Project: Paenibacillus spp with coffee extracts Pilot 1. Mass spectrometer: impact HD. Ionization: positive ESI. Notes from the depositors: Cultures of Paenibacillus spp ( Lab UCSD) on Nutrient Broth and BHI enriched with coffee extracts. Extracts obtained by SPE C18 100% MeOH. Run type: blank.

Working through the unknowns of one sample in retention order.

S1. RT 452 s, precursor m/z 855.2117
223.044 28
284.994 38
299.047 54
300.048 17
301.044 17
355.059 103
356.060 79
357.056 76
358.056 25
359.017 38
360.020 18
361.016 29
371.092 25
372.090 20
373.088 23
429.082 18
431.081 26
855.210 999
Tentative composition C42H40NaO18+. This scan alone may not settle the call. (p = 0.83).
Peak formulas, by exact mass: 855.210 = C42H40NaO18+ precursor; 429.082 = C21H17O10+; 373.088 = C17H18NaO8+; 371.092 = C23H15O5+; 361.016 = C14H10NaO10+; 357.056 = C16H14NaO8+; 284.994 = C3H9O15+; 223.044 = C5H12NaO8+

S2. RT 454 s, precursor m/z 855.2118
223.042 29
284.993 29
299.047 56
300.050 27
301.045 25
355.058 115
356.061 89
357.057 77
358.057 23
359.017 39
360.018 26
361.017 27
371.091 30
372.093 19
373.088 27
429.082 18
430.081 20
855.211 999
Tentative composition C42H40NaO18+. This scan alone may not settle the call. (p = 0.85).
Peak formulas, by exact mass: 855.211 = C42H40NaO18+ precursor; 429.082 = C21H17O10+; 373.088 = C17H18NaO8+; 361.017 = C14H10NaO10+; 357.057 = C16H14NaO8+; 284.993 = C3H9O15+; 223.042 = C5H12NaO8+

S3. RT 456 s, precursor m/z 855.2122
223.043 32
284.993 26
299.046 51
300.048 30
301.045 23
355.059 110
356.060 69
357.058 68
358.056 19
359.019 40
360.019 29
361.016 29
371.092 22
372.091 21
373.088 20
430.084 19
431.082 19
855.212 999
Tentative composition C42H40NaO18+. This scan alone may not settle the call. (p = 0.83).
Peak formulas, by exact mass: 855.212 = C42H40NaO18+ precursor; 371.092 = C23H15O5+; 361.016 = C14H10NaO10+; 357.058 = C16H14NaO8+; 300.048 = C12H12O9+•; 284.993 = C3H9O15+; 223.043 = C5H12NaO8+

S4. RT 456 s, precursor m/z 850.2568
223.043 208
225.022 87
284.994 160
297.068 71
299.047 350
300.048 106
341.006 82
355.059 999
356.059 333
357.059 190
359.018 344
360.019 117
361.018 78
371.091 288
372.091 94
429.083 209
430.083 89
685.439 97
Tentative composition C42H44NO18+. This ion alone may not settle the call. (p = 0.78).
Peak formulas, by exact mass: 430.083 = C13H20NO15+; 429.083 = C21H17O10+; 372.091 = C15H18NO10+; 371.091 = C23H15O5+; 361.018 = C16H9O10+; 360.019 = C12H10NO12+; 357.059 = C18H13O8+; 356.059 = C14H14NO10+; 284.994 = C3H9O15+

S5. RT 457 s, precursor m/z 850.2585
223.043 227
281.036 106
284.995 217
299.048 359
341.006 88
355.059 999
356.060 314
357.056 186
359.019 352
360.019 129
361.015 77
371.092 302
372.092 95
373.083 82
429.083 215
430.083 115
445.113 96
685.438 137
Tentative composition C42H44NO18+. This ion alone may not settle the call. (p = 0.78).
Peak formulas, by exact mass: 445.113 = C22H21O10+; 430.083 = C13H20NO15+; 429.083 = C21H17O10+; 372.092 = C15H18NO10+; 371.092 = C23H15O5+; 360.019 = C12H10NO12+; 284.995 = C3H9O15+; 281.036 = C5H13O13+

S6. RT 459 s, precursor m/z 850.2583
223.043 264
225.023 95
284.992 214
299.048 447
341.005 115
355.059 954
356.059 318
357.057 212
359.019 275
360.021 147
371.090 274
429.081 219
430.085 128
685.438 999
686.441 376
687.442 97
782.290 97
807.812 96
Tentative composition C42H44NO18+. This ion alone may not settle the call. (p = 0.74).
Peak formulas, by exact mass: 429.081 = C21H17O10+; 371.090 = C23H15O5+; 360.021 = C12H10NO12+; 356.059 = C14H14NO10+; 225.023 = C6H9O9+

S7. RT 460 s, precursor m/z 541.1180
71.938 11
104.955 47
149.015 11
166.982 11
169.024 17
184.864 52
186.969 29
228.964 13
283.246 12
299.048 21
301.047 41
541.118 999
Likely inorganic or metal-containing ion. (p = 0.80)

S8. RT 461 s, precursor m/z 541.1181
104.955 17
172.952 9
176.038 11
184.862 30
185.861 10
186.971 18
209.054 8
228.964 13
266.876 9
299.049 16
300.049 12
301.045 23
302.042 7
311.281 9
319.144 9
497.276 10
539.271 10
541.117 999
Likely inorganic or metal-containing ion. This scan alone may not settle the call. (p = 0.78)

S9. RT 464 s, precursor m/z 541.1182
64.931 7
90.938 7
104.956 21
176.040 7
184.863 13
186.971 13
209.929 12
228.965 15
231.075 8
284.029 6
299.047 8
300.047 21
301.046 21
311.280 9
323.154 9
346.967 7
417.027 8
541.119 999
Likely inorganic or metal-containing ion. This scan alone may not settle the call. (p = 0.78)

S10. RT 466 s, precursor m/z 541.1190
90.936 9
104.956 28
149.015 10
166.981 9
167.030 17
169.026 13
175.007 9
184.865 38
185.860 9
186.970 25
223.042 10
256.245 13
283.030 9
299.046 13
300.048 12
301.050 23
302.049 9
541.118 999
Likely inorganic or metal-containing ion. This scan alone may not settle the call. (p = 0.78)

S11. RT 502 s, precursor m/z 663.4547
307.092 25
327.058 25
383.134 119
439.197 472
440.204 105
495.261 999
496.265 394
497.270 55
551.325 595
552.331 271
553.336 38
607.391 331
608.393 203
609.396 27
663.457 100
Tentative composition C42H64O4P+. This spectrum alone may not be enough to confirm it.

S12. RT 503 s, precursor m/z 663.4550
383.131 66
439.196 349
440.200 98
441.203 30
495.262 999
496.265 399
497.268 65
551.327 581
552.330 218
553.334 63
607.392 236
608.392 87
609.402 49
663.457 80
Tentative composition C42H64O4P+. This spectrum alone may not be enough to confirm it.

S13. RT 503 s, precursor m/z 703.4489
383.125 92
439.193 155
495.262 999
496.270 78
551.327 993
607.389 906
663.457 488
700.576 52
Tentative composition C42H65NaO5P+. (p = 0.87).
Peak formulas, by exact mass: 663.457 = C42H64O4P+ (HNaO lost); 495.262 = C28H41NaO4P+

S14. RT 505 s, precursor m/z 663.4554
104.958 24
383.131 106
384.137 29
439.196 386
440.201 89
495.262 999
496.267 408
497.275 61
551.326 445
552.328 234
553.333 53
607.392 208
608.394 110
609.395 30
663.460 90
Tentative composition C42H64O4P+. This spectrum alone may not be enough to confirm it.

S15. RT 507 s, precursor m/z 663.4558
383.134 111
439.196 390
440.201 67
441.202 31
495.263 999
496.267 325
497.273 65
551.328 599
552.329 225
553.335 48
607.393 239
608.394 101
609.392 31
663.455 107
Tentative composition C42H64O4P+. This spectrum alone may not be enough to confirm it.
